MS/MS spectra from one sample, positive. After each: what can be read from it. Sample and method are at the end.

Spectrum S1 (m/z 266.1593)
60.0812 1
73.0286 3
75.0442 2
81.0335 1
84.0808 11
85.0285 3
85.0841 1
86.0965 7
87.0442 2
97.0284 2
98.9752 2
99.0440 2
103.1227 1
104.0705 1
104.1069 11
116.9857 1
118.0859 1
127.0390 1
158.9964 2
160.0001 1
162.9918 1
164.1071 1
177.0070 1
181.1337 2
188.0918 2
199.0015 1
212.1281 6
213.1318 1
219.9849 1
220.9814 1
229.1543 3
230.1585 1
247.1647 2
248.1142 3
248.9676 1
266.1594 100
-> Ion formula probably C11H24NO6+. This ion alone may not settle the call. Elutes at 19 s.
Assigned peaks: 60.0812 = C3H10N+; 73.0286 = C3H5O2+; 75.0442 = C3H7O2+; 81.0335 = C5H5O+; 84.0808 = C5H10N+; 85.0285 = C4H5O2+; 86.0965 = C5H12N+; 87.0442 = C4H7O2+; 97.0284 = C5H5O2+; 99.0440 = C5H7O2+; 104.0705 = C4H10NO2+; 104.1069 = C5H14NO+; 118.0859 = C5H12NO2+; 127.0390 = C6H7O3+; 164.1071 = C10H14NO+; 188.0918 = C8H14NO4+ loss of C3H10O2; 212.1281 = C11H18NO3+ loss of 3 H2O; 266.1594 = precursor

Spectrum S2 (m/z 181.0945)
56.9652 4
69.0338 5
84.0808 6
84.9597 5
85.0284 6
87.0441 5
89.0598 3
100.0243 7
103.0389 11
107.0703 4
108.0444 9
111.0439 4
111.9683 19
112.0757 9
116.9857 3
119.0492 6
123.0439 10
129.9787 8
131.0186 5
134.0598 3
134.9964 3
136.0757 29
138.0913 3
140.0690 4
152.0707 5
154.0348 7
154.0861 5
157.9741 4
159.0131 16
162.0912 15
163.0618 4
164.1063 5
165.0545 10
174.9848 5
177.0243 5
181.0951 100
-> Ion formula probably C7H14N2NaO2+. This ion alone may not settle the call. Elutes at 19 s.

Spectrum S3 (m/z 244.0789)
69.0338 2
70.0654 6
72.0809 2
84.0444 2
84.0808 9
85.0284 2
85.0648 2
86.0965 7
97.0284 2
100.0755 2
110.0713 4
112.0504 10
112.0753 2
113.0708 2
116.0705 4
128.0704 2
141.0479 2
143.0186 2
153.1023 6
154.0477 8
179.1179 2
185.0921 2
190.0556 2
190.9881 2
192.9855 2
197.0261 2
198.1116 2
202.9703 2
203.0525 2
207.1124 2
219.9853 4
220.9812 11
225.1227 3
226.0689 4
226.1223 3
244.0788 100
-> Ion formula probably C8H15NNaO6+. Elutes at 20 s.
Structure candidates for C8H15NO6 [M+Na]+, most likely first: N-acetylglucosamine, CC(=O)NC1C(O)OC(CO)C(O)C1O: 0.10; none of these: 0.90
Assigned peaks: 69.0338 = C4H5O+; 70.0654 = C4H8N+; 72.0809 = C4H10N+; 84.0444 = C4H6NO+; 84.0808 = C5H10N+; 85.0284 = C4H5O2+; 85.0648 = C5H9O+; 86.0965 = C5H12N+; 97.0284 = C5H5O2+; 100.0755 = C5H10NO+; 112.0753 = C6H10NO+; 116.0705 = C5H10NO2+; 128.0704 = C6H10NO2+; 154.0477 = C5H9NNaO3+ loss of C3H6O3; 203.0525 = C6H12NaO6+ loss of C2H3N; 226.0689 = C8H13NNaO5+ loss of H2O; 244.0788 = precursor

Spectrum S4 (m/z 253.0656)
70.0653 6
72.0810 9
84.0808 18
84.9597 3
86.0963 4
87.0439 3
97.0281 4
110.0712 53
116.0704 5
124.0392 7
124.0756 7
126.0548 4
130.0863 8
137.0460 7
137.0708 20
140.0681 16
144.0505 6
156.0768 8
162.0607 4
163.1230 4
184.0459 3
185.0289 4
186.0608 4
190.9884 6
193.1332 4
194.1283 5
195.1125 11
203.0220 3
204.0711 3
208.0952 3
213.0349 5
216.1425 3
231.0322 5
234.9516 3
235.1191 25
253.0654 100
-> By mass alone: 124.0756 C7H10NO+, 124.0392 C6H6NO2+, 87.0439 C4H7O2+, 84.0808 C5H10N+, 72.0810 C4H10N+, 70.0653 C4H8N+. Often a marker: 84.0808 (lysine or pipecolate immonium); isomers are possible. No formula scored well. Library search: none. Elutes at 20 s.

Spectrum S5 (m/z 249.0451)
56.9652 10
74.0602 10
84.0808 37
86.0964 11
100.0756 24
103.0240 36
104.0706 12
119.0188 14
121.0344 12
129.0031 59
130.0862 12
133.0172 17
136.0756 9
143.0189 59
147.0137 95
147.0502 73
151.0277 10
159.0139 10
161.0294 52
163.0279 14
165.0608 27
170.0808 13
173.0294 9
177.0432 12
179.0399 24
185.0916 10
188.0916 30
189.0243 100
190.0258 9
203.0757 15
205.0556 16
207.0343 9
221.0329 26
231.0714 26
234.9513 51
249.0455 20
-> Mass differences fit CO2 to 205.0556, C2H4O2 to 189.0243. No formula scored well. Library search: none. Elutes at 20 s.

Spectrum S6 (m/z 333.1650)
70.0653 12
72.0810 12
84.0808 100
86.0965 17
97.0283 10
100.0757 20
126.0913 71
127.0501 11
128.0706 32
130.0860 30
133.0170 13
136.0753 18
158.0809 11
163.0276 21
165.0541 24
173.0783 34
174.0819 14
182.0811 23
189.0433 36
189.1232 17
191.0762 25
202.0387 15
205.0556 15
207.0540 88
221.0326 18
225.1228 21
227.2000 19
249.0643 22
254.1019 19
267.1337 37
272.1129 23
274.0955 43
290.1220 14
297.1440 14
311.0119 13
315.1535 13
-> Mass differences fit H2O to 315.1535, 2 H2O to 297.1440, C8H13NO5 to 130.0860. By mass alone: 128.0706 C6H10NO2+, 127.0501 C5H7N2O2+, 126.0913 C7H12NO+, 100.0757 C5H10NO+, 97.0283 C5H5O2+, 86.0965 C5H12N+, 84.0808 C5H10N+, 72.0810 C4H10N+, 70.0653 C4H8N+. Often a marker: 86.0965 (leucine or isoleucine immonium), 84.0808 (lysine or pipecolate immonium); isomers are possible. No formula scored well. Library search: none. Elutes at 22 s.

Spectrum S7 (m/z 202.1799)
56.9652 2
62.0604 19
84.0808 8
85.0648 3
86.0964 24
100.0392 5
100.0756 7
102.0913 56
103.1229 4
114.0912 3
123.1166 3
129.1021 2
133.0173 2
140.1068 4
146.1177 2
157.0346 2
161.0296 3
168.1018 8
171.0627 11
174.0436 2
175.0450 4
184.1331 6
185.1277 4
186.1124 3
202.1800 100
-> Tentatively 4-Hydroxy-1-(2-hydroxyethyl)-2,2,6,6-tetramethylpiperidine, CC1(C)CC(O)CC(C)(C)N1CCO (C11H23NO2, [M+H]+). Elutes at 22 s.
Structure candidates for C11H23NO2 [M+H]+, most likely first: 4-Hydroxy-1-(2-hydroxyethyl)-2,2,6,6-tetramethylpiperidine, CC1(C)CC(O)CC(C)(C)N1CCO: 0.69; none of these: 0.31
Assigned peaks: 62.0604 = C2H8NO+; 84.0808 = C5H10N+; 85.0648 = C5H9O+; 86.0964 = C5H12N+; 100.0756 = C5H10NO+; 102.0913 = C5H12NO+; 114.0912 = C6H12NO+ loss of C5H12O; 123.1166 = C9H15+ loss of C2H9NO2; 140.1068 = C8H14NO+ loss of C3H10O; 202.1800 = precursor

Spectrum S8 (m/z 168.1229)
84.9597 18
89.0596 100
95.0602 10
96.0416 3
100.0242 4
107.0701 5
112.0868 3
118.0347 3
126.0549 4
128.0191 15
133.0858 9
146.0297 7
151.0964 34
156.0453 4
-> Tentatively Triethylene glycol, OCCOCCOCCO (C6H14O4, [M+NH4]+). Likely class: Organooxygen compounds. Elutes at 23 s.
Structure candidates for C6H14O4 [M+NH4]+, most likely first: Triethylene glycol, OCCOCCOCCO: 0.70; 1-[1-(1-hydroxyethoxy)ethoxy]ethanol, CC(O)OC(C)OC(C)O: 0.04; none of these: 0.26
Assigned peaks: 89.0596 = C4H9O2+ loss of C2H9NO2; 107.0701 = C4H11O3+ loss of C2H7NO; 151.0964 = C6H15O4+ loss of NH3

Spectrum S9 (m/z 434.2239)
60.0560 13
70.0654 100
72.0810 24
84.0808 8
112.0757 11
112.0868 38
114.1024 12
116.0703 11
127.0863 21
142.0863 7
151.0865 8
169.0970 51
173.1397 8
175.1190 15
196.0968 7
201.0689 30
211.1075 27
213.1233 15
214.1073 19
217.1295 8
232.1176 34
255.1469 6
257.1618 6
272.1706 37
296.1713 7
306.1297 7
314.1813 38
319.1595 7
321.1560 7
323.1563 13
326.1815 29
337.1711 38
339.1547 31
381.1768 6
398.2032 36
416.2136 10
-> Mass differences fit 2 H2O to 398.2032, C6H10O5 to 272.1706. By mass alone: 151.0865 C8H11N2O+, 142.0863 C7H12NO2+, 116.0703 C5H10NO2+, 114.1024 C5H12N3+, 112.0868 C5H10N3+, 112.0757 C6H10NO+, 84.0808 C5H10N+, 72.0810 C4H10N+, 70.0654 C4H8N+. Often a marker: 70.0654 (proline immonium); isomers are possible. Candidate ion formulas, none certain: C17H32N5O8+ (100% of fragment height). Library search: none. Elutes at 23 s.

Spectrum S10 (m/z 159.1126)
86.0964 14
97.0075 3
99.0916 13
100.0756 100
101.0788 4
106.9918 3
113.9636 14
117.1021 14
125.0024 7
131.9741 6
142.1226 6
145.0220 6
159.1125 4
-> Tentatively N-(3-acetamidopropyl)acetamide, CC(=O)NCCCNC(C)=O (C7H14N2O2, [M+H]+). Likely class: Carboxylic acids and derivatives. Elutes at 23 s.
Structure candidates for C7H14N2O2 [M+H]+, most likely first: N-(3-acetamidopropyl)acetamide, CC(=O)NCCCNC(C)=O: 0.66; none of these: 0.34
Assigned peaks: 86.0964 = C5H12N+ loss of C2H3NO2; 99.0916 = C5H11N2+ loss of C2H4O2; 100.0756 = C5H10NO+ loss of C2H5NO; 117.1021 = C5H13N2O+ loss of C2H2O; 159.1125 = precursor

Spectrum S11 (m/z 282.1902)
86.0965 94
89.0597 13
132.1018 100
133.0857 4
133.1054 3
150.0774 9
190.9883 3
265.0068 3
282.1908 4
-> Ion C12H28NO6+, likely [M+H]+ of C12H27NO6; structure open. Elutes at 23 s.
Structure candidates for C12H27NO6 [M+H]+, most likely first: OCCOCCOCCOCCN(CCO)CCO: 0.19; OCCOCCNCCOCCOCCOCCO: 0.07; none of these: 0.74
Assigned peaks: 86.0965 = C5H12N+; 89.0597 = C4H9O2+; 132.1018 = C6H14NO2+; 282.1908 = precursor

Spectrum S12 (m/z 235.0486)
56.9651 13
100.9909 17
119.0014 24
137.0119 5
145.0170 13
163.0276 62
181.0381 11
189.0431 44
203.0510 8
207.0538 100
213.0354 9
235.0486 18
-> Reads as metal adduct ion. Elutes at 24 s.

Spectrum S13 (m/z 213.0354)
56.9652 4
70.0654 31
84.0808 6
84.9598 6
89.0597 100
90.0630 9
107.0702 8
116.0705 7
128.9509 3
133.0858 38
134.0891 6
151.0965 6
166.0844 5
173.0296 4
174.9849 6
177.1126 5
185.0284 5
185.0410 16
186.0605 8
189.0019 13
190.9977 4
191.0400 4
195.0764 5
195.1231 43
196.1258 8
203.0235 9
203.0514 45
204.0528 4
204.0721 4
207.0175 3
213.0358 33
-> Mass differences fit CO to 185.0410. By mass alone: 89.0597 C4H9O2+. Often a marker: 89.0597 (polyethylene glycol unit); isomers are possible. No formula scored well. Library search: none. Elutes at 24 s.

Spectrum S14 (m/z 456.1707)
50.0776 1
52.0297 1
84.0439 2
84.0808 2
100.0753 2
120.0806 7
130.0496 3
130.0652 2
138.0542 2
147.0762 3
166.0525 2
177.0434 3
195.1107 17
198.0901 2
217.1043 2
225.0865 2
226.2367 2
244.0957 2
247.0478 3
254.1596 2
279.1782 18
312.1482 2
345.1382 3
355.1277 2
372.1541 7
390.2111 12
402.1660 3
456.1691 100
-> Ion formula probably C17H30NO13+. This scan alone may not settle the call. Elutes at 27 s.

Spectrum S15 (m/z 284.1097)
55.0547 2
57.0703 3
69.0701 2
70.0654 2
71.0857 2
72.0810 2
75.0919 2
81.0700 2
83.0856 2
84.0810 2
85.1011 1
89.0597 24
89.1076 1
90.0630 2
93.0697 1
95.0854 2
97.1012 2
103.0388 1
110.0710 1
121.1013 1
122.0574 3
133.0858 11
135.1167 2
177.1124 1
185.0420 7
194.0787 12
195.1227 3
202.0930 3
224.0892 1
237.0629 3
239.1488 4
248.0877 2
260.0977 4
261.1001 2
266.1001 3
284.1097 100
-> Ion formula probably C11H19NNaO6+. Elutes at 27 s.
Assigned peaks: 55.0547 = C4H7+; 57.0703 = C4H9+; 69.0701 = C5H9+; 70.0654 = C4H8N+; 71.0857 = C5H11+; 72.0810 = C4H10N+; 81.0700 = C6H9+; 83.0856 = C6H11+; 84.0810 = C5H10N+; 85.1011 = C6H13+; 89.0597 = C4H9O2+; 93.0697 = C7H9+; 95.0854 = C7H11+; 97.1012 = C7H13+; 103.0388 = C4H7O3+; 121.1013 = C9H13+; 122.0574 = C5H9NNaO+; 135.1167 = C10H15+; 185.0420 = C6H10NaO5+ loss of C5H9NO; 194.0787 = C8H13NNaO3+ loss of C3H6O3; 224.0892 = C9H15NNaO4+ loss of C2H4O2; 266.1001 = C11H17NNaO5+ loss of H2O; 284.1097 = precursor

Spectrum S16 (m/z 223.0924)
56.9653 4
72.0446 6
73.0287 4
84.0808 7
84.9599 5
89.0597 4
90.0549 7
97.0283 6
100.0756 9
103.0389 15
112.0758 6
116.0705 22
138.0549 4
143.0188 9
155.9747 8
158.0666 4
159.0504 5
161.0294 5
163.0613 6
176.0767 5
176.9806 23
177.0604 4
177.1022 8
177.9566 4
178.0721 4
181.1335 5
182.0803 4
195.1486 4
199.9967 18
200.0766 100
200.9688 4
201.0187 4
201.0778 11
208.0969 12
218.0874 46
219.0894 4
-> By mass alone: 116.0705 C5H10NO2+, 103.0389 C4H7O3+, 90.0549 C3H8NO2+, 72.0446 C3H6NO+. No formula scored well. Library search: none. Elutes at 29 s.

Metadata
Organism: Homo sapiens
MS platform: Q Exactive
Study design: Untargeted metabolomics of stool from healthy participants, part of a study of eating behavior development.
Extract: ethanol-water (9:1)
Method: C18 RP-UHPLC, Q Exactive, positive mode
Material: stool
Clinical group: healthy
Title: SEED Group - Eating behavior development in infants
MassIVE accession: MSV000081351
